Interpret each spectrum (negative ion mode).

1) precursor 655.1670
* 342.070	11%
* 341.067	100% [C18H13O7-]
* 313.072	37% [C17H13O6-]
* 280.038	15%
* 193.050	16% [C10H9O4-]
* 189.019	37%
* 176.011	20%
* 175.003	14%
* 161.024	11% [C9H5O3-]
* 134.036	19% [C8H6O2-•]
Call: Ion formula probably C32H31O15-. CE 27.5.

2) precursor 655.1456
* 655.146	100% [precursor]
* 419.040	10%
* 313.072	62% [C17H13O6-]
* 298.048	24% [C16H10O6-•]
* 297.040	35% [C16H9O6-]
* 283.025	27%
* 269.046	14% [C15H9O5-]
* 255.030	18%
* 209.118	28%
* 147.044	14% [C9H7O2-]
Call: Likely formula C35H28O13 ([M-H]-, ion C35H27O13-). CE 27.5.

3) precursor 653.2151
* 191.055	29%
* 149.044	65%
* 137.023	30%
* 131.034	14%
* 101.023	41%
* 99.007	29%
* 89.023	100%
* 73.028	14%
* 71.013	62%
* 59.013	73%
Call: Tentative formulas, best first: C24H37N4O17- (score 0.23, explains 93%). CE 27.5.

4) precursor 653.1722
* 653.172	27% [precursor]
* 447.115	11% [C18H23O13-]
* 360.081	11%
* 359.077	100% [C18H15O8-]
* 344.053	11% [C17H12O8-•]
* 329.030	27% [C16H9O8-]
* 301.036	11% [C15H9O7-]
* 152.011	27% [C7H4O4-•]
* 109.029	5% [C6H5O2-]
* 108.021	16%
Call: Likely formula C29H34O17 ([M-H]-, ion C29H33O17-). CE 27.5.

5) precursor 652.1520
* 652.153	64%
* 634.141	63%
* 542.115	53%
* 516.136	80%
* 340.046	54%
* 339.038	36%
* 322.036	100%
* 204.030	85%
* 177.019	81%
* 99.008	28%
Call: Neutral losses: H2O to 634.141. CE 27.5.

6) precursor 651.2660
* 651.266	100% [precursor]
* 401.145	52% [C18H25O10-]
* 267.124	15% [C14H19O5-]
* 249.113	22% [C14H17O4-]
* 223.133	34% [C13H19O3-]
* 205.123	14% [C13H17O2-]
* 187.112	17% [C13H15O-]
* 101.023	15%
* 71.013	22%
* 59.013	78%
Call: Ion formula probably C32H43O14-. CE 27.5.

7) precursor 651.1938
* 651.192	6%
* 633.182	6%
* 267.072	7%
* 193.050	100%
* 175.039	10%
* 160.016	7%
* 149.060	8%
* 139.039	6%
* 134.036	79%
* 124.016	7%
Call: Tentative formulas, best first: C31H31N4O12- (score 0.35, explains 93%). CE 27.5.

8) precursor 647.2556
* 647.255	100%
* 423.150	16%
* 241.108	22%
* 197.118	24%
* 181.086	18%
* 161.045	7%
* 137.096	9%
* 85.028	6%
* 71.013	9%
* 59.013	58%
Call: Tentative formulas, best first: C30H39N4O12- (score 0.15, explains 97%). CE 27.5.

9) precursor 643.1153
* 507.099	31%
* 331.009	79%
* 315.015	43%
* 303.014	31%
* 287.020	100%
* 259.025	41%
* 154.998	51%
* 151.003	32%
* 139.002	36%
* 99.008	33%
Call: Tentative formulas, best first: C27H23N4O15- (score 0.17, explains 100%). CE 27.5.

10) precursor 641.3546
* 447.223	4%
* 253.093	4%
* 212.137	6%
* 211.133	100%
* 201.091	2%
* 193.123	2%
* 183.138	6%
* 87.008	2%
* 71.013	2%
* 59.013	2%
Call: Tentative formulas, best first: C34H49N4O8- (score 0.20, explains 93%). CE 27.5.

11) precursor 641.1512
* 403.103	10% [C20H19O9-]
* 301.071	12% [C16H13O6-]
* 284.065	9%
* 283.061	100% [C16H11O5-]
* 255.066	23% [C15H11O4-]
* 240.042	22% [C14H8O4-•]
* 193.050	7% [C10H9O4-]
* 149.024	8% [C8H5O3-]
* 134.037	8%
* 133.029	10% [C8H5O2-]
Call: Ion formula probably C31H29O15-. CE 27.5.

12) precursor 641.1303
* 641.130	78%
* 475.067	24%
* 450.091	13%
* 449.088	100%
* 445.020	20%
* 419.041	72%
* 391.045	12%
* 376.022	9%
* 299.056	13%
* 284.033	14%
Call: Unassigned. CE 27.5.

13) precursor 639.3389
* 639.339	63% [precursor]
* 621.328	87% [C33H49O11- (loss of H2O)]
* 403.249	62% [C24H35O5-]
* 385.238	30% [C24H33O4-]
* 249.149	45% [C15H21O3-]
* 233.154	33% [C15H21O2-]
* 171.102	100% [C9H15O3-]
* 87.008	25%
* 71.013	28%
* 59.013	35%
Call: Ion formula probably C33H51O12-. CE 27.5.

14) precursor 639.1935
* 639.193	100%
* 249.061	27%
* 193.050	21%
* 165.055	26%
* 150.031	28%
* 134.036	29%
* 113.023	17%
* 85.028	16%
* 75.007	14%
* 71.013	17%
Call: Tentative formulas, best first: C30H31N4O12- (score 0.27, explains 92%). CE 27.5.

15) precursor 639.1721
* 373.093	50% [C19H17O8-]
* 344.086	10%
* 343.082	100% [C18H15O7-]
* 315.088	30% [C17H15O6-]
* 163.039	14% [C9H7O3-]
* 151.039	12% [C8H7O3-]
* 150.031	21% [C8H6O3-•]
* 149.024	17% [C8H5O3-]
* 123.044	30% [C7H7O2-]
* 109.028	9% [C6H5O2-]
Call: Likely formula C32H32O14 ([M-H]-, ion C32H31O14-). CE 27.5.

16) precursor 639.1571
* 639.156	66% [precursor]
* 447.115	52% [C18H23O13- (loss of C10H8O4)]
* 429.104	28% [C18H21O12-]
* 168.006	58% [C7H4O5-•]
* 153.019	17% [C7H5O4-]
* 152.011	100% [C7H4O4-•]
* 124.016	20% [C6H4O3-•]
* 123.008	12%
* 109.029	19% [C6H5O2-]
* 108.021	55%
Call: Likely formula C28H32O17 ([M-H]-, ion C28H31O17-). CE 27.5.

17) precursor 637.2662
* 637.267	100% [precursor]
* 609.269	10%
* 608.265	25% [C35H36N4O6-•]
* 555.284	8%
* 521.220	22% [C31H29N4O4- (loss of C5H8O3)]
* 462.207	12% [C31H28NO3- (loss of C5H9N3O4)]
* 448.189	11%
* 447.182	10%
* 433.164	9%
* 343.081	8% [C18H15O7-]
Call: Ion formula probably C36H37N4O7-. CE 27.5.

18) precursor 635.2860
* 635.286	100% [precursor]
* 617.276	5% [C36H41O9- (loss of H2O)]
* 388.080	14% [C19H16O9-•]
* 356.090	16% [C19H16O7-•]
* 342.074	23% [C18H14O7-•]
* 341.109	13%
* 341.066	6% [C18H13O7-]
* 326.043	6% [C17H10O7-•]
* 89.023	5%
* 59.013	7%
Call: Ion formula probably C36H43O10-. CE 27.5.

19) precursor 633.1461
* 633.146	15% [precursor]
* 423.072	50% [C22H15O9-]
* 353.103	16% [C20H17O6-]
* 327.125	8% [C19H19O5-]
* 277.050	7% [C17H9O4-]
* 191.055	100% [C7H11O6-]
* 159.044	16% [C10H7O2-]
* 93.033	16%
* 87.008	7%
* 85.028	11%
Call: Ion formula probably C29H29O16-. CE 27.5.

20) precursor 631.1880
* 194.053	6%
* 193.050	100% [C10H9O4-]
* 175.039	12% [C10H7O3-]
* 160.016	8%
* 149.060	7% [C9H9O2-]
* 135.039	4%
* 134.036	85% [C8H6O2-•]
* 117.034	6% [C8H5O-]
* 71.012	4%
* 59.013	7%
Call: Likely formula C27H36O17 ([M-H]-, ion C27H35O17-). Class: Cinnamic acids and derivatives. CE 27.5.

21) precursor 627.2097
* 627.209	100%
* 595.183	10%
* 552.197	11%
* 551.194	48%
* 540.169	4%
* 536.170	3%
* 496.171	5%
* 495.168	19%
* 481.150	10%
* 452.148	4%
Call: Neutral losses: CH4O to 595.183, C5H8O4 to 495.168. CE 27.5.

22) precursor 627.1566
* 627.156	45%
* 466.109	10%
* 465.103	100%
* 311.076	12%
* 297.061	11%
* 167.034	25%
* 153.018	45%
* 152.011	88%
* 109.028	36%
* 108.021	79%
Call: Neutral losses: C6H10O5 to 465.103. Fragments with one fitting formula: 108.021 C4H2N3O-. CE 27.5.

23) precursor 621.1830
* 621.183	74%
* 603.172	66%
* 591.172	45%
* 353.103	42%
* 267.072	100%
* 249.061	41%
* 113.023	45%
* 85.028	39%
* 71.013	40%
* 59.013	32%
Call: Tentative formulas, best first: C30H29N4O11- (score 0.25, explains 93%). Neutral losses: H2O to 603.172, CH2O to 591.172. CE 27.5.

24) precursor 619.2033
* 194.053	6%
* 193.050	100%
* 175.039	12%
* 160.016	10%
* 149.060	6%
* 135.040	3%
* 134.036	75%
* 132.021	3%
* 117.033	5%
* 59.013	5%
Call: Unknown. CE 27.5.

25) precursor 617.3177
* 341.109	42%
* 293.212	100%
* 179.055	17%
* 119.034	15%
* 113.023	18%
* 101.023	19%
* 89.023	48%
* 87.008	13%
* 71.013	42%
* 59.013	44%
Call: Likely formula C30H50O13 ([M-H]-, ion C30H49O13-). CE 27.5.

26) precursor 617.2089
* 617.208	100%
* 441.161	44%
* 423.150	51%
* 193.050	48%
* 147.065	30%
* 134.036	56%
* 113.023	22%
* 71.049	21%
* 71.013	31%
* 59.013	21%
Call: Tentative formulas, best first: C28H33N4O12- (score 0.22, explains 100%). CE 27.5.

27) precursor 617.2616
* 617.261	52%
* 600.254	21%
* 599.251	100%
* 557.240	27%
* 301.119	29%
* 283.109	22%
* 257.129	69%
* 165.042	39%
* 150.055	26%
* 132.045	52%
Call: Tentative formulas, best first: C30H37F3N6O3P- (score 0.84, explains 88%); C33H37N4O8- (score 0.15, explains 81%). Top candidate: [M-H]- of C30H38F3N6O3P. Neutral losses: H2O to 599.251, C2H4O2 to 557.240. Fragments with one fitting formula: 165.042 C6H5N4O2-. CE 27.5.

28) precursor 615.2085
* 573.198	6% [C29H33O12- (loss of C2H2O)]
* 393.134	21% [C23H21O6-]
* 363.086	5% [C21H15O6-]
* 335.093	6% [C20H15O5-]
* 204.074	7%
* 203.071	100% [C12H11O3-]
* 101.023	12%
* 73.028	14%
* 71.013	13%
* 59.013	31%
Call: Ion formula probably C31H35O13-. CE 27.5.

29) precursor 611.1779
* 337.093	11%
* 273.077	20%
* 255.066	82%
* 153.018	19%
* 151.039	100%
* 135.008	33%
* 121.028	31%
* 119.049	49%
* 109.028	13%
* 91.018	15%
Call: Tentative formulas, best first: C32H27N4O9- (score 0.11, explains 94%). CE 27.5.

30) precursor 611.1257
* 611.125	97% [precursor]
* 339.087	33% [C19H15O6-]
* 317.029	30% [C15H9O8-]
* 316.022	100% [C15H8O8-•]
* 299.020	51%
* 287.020	19%
* 271.025	46%
* 178.998	11%
* 165.990	12%
* 139.003	12%
Call: Tentatively O=c1c(OC2OCC(O)C(O)C2OC2OC(CO)C(O)C(O)C2O)c(-c2cc(O)c(O)c(O)c2)oc2cc(O)cc(O)c12 or a related isomer (C26H28O17, [M-H]-). CE 27.5.
